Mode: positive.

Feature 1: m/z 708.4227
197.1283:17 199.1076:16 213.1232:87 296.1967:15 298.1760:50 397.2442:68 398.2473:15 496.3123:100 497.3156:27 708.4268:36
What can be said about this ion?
Likely CC(C)C(NC(=O)C(NC(=O)C1CCCN1C(=O)C(N)C(C)O)C(C)C)C(=O)NC(C(=O)N1CCCC1C(=O)N1CCCC1C(=O)O)C(C)C or a close isomer (C34H57N7O9, [M+H]+). Class: Polypeptides. RT 285 s.
Assigned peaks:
m/z 708.4268 precursor
m/z 213.1232 C10H17N2O3+
m/z 199.1076 C9H15N2O3+
m/z 197.1283 C10H17N2O2+
Chance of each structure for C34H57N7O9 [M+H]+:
CC(C)C(NC(=O)C(NC(=O)C1CCCN1C(=O)C(N)C(C)O)C(C)C)C(=O)NC(C(=O)N1CCCC1C(=O)N1CCCC1C(=O)O)C(C)C 79%
something else 21%

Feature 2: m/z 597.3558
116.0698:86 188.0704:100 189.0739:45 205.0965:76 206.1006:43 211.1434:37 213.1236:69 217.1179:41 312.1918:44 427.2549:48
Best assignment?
C28H49N6O8+; most likely C28H48N6O8 as [M+H]+. No structure assigned. Class: Polypeptides. This scan alone may not settle the call. RT 277 s.
Assigned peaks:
m/z 213.1236 C10H17N2O3+
m/z 211.1434 C11H19N2O2+
m/z 205.0965 C11H13N2O2+
m/z 188.0704 C11H10NO2+
m/z 116.0698 C5H10NO2+

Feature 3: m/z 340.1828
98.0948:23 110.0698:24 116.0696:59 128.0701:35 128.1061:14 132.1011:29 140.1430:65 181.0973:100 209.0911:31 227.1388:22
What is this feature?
Formula candidates: C16H26N3O5+ (score 0.09, explains 96%). By mass alone: 140.1430 C9H18N+, 116.0696 C5H10NO2+, 98.0948 C6H12N+. RT 257 s.

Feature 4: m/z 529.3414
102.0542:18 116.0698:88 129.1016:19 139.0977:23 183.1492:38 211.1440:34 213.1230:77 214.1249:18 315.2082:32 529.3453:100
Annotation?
By mass alone: 116.0698 C5H10NO2+, 102.0542 C4H8NO2+. RT 271 s.

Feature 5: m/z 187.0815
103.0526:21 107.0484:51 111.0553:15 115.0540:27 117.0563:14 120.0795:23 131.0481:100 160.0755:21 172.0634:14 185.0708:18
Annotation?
By mass alone: 111.0553 C5H7N2O+. RT 272 s.

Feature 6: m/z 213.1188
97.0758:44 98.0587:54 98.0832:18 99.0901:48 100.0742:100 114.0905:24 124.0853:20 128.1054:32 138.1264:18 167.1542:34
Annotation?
By mass alone: 99.0901 C5H11N2+. RT 288 s.

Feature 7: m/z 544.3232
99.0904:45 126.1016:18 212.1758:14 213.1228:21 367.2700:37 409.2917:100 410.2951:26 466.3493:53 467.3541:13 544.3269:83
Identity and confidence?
By mass alone: 99.0904 C5H11N2+. RT 287 s.

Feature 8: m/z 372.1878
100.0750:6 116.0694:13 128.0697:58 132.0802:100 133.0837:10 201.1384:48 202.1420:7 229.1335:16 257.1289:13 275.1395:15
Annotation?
Ion formula probably C20H26N3O4+. RT 292 s.
Assigned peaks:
m/z 275.1395 C15H19N2O3+ loss of C5H7NO
m/z 257.1289 C15H17N2O2+
m/z 229.1335 C14H17N2O+
m/z 201.1384 C13H17N2+
m/z 132.0802 C9H10N+
m/z 128.0697 C6H10NO2+
m/z 116.0694 C5H10NO2+
m/z 100.0750 C5H10NO+

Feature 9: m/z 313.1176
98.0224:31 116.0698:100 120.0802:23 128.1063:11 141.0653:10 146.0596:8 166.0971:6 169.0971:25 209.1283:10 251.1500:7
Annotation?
Ion formula probably C14H21N2O4S+. This scan alone may not settle the call. RT 256 s.
Assigned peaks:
m/z 169.0971 C8H13N2O2+
m/z 146.0596 C9H8NO+
m/z 141.0653 C6H9N2O2+
m/z 128.1063 C7H14NO+
m/z 120.0802 C8H10N+
m/z 116.0698 C5H10NO2+
m/z 98.0224 C4H4NO2+

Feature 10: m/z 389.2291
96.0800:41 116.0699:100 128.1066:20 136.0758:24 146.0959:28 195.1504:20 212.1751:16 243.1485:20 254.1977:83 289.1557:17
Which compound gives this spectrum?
By mass alone: 116.0699 C5H10NO2+. RT 286 s.

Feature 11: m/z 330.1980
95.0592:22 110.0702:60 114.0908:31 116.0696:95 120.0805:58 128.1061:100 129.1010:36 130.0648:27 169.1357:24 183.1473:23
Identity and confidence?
Ion formula probably C15H28N3O5+. This scan alone may not settle the call. RT 261 s.
Assigned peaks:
m/z 183.1473 C10H19N2O+
m/z 130.0648 C9H8N+
m/z 128.1061 C7H14NO+
m/z 120.0805 C8H10N+
m/z 116.0696 C5H10NO2+
m/z 114.0908 C6H12NO+
m/z 110.0702 C5H8N3+
m/z 95.0592 C5H7N2+

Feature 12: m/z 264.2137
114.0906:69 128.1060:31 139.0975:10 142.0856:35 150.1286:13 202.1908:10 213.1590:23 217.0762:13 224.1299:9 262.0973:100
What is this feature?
No annotation. RT 265 s.

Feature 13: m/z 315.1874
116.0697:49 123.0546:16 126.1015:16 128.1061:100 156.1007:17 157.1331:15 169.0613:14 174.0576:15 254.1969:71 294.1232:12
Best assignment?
By mass alone: 116.0697 C5H10NO2+. RT 294 s.

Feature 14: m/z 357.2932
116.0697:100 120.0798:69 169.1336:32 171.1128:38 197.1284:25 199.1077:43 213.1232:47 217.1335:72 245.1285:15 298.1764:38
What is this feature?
By mass alone: 116.0697 C5H10NO2+. RT 283 s.

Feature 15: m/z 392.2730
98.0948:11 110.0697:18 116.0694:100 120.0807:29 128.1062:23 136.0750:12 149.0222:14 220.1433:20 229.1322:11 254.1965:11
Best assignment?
By mass alone: 116.0694 C5H10NO2+, 98.0948 C6H12N+. RT 293 s.

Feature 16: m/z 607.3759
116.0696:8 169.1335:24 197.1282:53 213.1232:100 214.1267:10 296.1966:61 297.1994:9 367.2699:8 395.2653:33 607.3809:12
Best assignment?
[M+H]+ of C30H50N6O7; a weak lead is CC(C)C(NC(=O)C1CCCN1)C(=O)NC(C(=O)NC(C(=O)N1CCCC1C(=O)N1CCCC1C(=O)O)C(C)C)C(C)C or something close to it. Class: Polypeptides. RT 281 s.
Assigned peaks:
m/z 607.3809 precursor
m/z 213.1232 C10H17N2O3+
m/z 197.1282 C10H17N2O2+
m/z 169.1335 C9H17N2O+
m/z 116.0696 C5H10NO2+
Chance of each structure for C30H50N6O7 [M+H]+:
CC(C)C(NC(=O)C1CCCN1)C(=O)NC(C(=O)NC(C(=O)N1CCCC1C(=O)N1CCCC1C(=O)O)C(C)C)C(C)C 65%
CC(C)C(N)C(=O)N1CCCC1C(=O)NC(C(=O)NC(C(=O)N1CCCC1C(=O)N1CCCC1C(=O)O)C(C)C)C(C)C (in silico) 4%
something else 31%

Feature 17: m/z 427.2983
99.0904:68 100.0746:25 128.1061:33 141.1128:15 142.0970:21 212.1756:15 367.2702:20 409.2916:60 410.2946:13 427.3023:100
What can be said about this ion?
Likely leupeptin, CC(=O)NC(CC(C)C)C(=O)NC(CC(C)C)C(=O)NC(C=O)CCCNC(=N)N or a close isomer (C20H38N6O4, [M+H]+). Class: Carboxylic acids and derivatives. RT 282 s.
Assigned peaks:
m/z 427.3023 precursor
m/z 409.2916 C20H37N6O3+ loss of H2O
m/z 367.2702 C19H35N4O3+ loss of CH4N2O
m/z 212.1756 C11H22N3O+
m/z 142.0970 C6H12N3O+
m/z 141.1128 C6H13N4+
m/z 128.1061 C7H14NO+
m/z 100.0746 C5H10NO+
m/z 99.0904 C5H11N2+
Chance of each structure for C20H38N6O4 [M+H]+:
leupeptin, CC(=O)NC(CC(C)C)C(=O)NC(CC(C)C)C(=O)NC(C=O)CCCNC(=N)N 24%
Acetyl-leucyl-isoleucyl-argininal, CCC(C)C(NC(=O)C(CC(C)C)NC(C)=O)C(=O)NC(C=O)CCCNC(=N)N 3%
something else 73%

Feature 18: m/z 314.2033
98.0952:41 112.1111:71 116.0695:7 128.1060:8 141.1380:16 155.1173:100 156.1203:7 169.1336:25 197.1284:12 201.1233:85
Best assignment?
C15H28N3O4+; most likely C15H27N3O4 as [M+H]+. No structure assigned. Class: Carboxylic acids and derivatives. RT 264 s.
Assigned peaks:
m/z 201.1233 C9H17N2O3+
m/z 197.1284 C10H17N2O2+
m/z 169.1336 C9H17N2O+
m/z 155.1173 C8H15N2O+
m/z 141.1380 C8H17N2+
m/z 128.1060 C7H14NO+
m/z 116.0695 C5H10NO2+
m/z 112.1111 C7H14N+
m/z 98.0952 C6H12N+

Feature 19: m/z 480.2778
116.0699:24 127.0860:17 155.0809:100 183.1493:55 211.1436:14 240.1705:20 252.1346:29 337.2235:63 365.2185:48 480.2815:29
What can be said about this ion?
[M+H]+ of C23H37N5O6; a weak lead is CCC(C)C(NC(=O)C1CCCN1C(=O)CNC(=O)C1CCCN1)C(=O)N1CCCC1C(=O)O or something close to it. Class: Polypeptides. RT 269 s.
Assigned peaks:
m/z 480.2815 precursor
m/z 365.2185 C18H29N4O4+
m/z 211.1436 C11H19N2O2+
m/z 183.1493 C10H19N2O+
m/z 155.0809 C7H11N2O2+
m/z 127.0860 C6H11N2O+
m/z 116.0699 C5H10NO2+
Chance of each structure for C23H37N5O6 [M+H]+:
CCC(C)C(NC(=O)C1CCCN1C(=O)CNC(=O)C1CCCN1)C(=O)N1CCCC1C(=O)O 55%
CC(C)CC(NC(=O)C1CCCN1C(=O)CNC(=O)C1CCCN1)C(=O)N1CCCC1C(=O)O (in silico) 3%
something else 42%

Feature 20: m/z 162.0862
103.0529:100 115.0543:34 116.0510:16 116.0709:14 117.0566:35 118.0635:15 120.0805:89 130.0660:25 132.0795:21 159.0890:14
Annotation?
By mass alone: 116.0709 C5H10NO2+. RT 278 s.

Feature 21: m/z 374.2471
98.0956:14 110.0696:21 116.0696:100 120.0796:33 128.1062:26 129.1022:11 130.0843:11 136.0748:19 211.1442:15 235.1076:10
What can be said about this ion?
By mass alone: 116.0696 C5H10NO2+, 98.0956 C6H12N+. RT 270 s.

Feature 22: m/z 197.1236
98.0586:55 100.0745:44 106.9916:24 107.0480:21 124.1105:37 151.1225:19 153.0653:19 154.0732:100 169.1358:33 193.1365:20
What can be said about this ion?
No annotation. RT 267 s.

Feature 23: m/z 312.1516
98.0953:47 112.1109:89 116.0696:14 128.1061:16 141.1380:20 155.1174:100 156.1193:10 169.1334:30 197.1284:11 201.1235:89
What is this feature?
Ion formula probably C14H22N3O5+. This scan alone may not settle the call. RT 262 s.
Assigned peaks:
m/z 201.1235 C9H17N2O3+
m/z 197.1284 C10H17N2O2+
m/z 169.1334 C9H17N2O+
m/z 155.1174 C8H15N2O+
m/z 141.1380 C8H17N2+
m/z 128.1061 C7H14NO+
m/z 116.0696 C5H10NO2+
m/z 112.1109 C7H14N+
m/z 98.0953 C6H12N+

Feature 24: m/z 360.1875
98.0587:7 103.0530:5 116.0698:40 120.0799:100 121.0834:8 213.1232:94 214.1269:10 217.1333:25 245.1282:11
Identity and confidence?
Likely Phe-Pro-Pro, NC(Cc1ccccc1)C(=O)N1CCCC1C(=O)N1CCCC1C(=O)O or a close isomer (C19H25N3O4, [M+H]+). Class: Polypeptides. RT 253 s.
Assigned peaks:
m/z 245.1282 C14H17N2O2+
m/z 217.1333 C13H17N2O+
m/z 213.1232 C10H17N2O3+
m/z 120.0799 C8H10N+
m/z 116.0698 C5H10NO2+
m/z 103.0530 C8H7+
m/z 98.0587 C5H8NO+
Chance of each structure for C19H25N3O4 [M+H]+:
Phe-Pro-Pro, NC(Cc1ccccc1)C(=O)N1CCCC1C(=O)N1CCCC1C(=O)O 76%
something else 24%

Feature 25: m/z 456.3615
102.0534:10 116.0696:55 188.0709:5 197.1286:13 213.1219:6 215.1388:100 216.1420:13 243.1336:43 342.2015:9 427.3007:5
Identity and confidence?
By mass alone: 116.0696 C5H10NO2+, 102.0534 C4H8NO2+. RT 284 s.

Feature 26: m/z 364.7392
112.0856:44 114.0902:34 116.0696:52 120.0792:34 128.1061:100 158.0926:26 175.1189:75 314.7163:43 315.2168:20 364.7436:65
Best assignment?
By mass alone: 116.0696 C5H10NO2+. RT 296 s.

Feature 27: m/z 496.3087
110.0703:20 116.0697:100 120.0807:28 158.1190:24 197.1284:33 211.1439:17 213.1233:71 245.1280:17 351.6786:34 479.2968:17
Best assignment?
By mass alone: 116.0697 C5H10NO2+. RT 288 s.

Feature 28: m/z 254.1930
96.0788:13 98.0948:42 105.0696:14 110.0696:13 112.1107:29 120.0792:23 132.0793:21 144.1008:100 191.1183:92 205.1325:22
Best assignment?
By mass alone: 112.1107 C7H14N+, 98.0948 C6H12N+. RT 289 s.

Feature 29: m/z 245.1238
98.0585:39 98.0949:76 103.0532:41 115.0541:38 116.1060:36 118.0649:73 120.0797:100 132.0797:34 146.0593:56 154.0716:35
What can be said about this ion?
C14H17N2O2+; most likely C14H16N2O2 as [M+H]+. No structure assigned. This scan alone may not settle the call. RT 262 s.
Assigned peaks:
m/z 146.0593 C9H8NO+ loss of C5H9NO
m/z 132.0797 C9H10N+
m/z 120.0797 C8H10N+
m/z 118.0649 C8H8N+
m/z 115.0541 C9H7+
m/z 103.0532 C8H7+
m/z 98.0949 C6H12N+
m/z 98.0585 C5H8NO+

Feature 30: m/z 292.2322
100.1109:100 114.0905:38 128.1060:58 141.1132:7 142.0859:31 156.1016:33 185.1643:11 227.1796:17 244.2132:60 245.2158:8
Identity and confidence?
By mass alone: 100.1109 C6H14N+. RT 291 s.

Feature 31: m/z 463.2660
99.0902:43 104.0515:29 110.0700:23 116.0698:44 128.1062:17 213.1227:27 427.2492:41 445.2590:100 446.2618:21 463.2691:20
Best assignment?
Formula candidates: C27H35N4O3+ (score 0.29, explains 94%); C19H39N6O5S+ (score 0.12, explains 100%). Mass differences fit H2O to 445.2590, 2 H2O to 427.2492. By mass alone: 116.0698 C5H10NO2+, 99.0902 C5H11N2+. RT 257 s.

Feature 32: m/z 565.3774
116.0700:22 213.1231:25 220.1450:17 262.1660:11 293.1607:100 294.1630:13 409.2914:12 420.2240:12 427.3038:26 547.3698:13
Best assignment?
Formula candidates: C31H53N2O7+ (score 0.14, explains 100%). Mass differences fit H2O to 547.3698. By mass alone: 116.0700 C5H10NO2+. RT 293 s.

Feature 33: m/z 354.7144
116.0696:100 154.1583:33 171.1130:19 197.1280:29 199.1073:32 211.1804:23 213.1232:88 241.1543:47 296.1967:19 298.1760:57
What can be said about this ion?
By mass alone: 154.1583 C10H20N+, 116.0696 C5H10NO2+. RT 287 s.

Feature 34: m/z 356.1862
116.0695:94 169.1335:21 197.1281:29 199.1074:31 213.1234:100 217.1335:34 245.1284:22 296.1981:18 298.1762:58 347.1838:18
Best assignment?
By mass alone: 116.0695 C5H10NO2+. RT 292 s.

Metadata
Organism or sample type: Photorhabdus or Xenorhabdus
Mass spectrometer: impact
Preparation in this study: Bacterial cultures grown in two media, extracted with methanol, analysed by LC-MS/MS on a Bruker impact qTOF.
Sample: extract: methanol; method: Bruker impact qTOF LC-MS/MS; material: bacterial culture extract
Project: PhotoXeno Thai screen
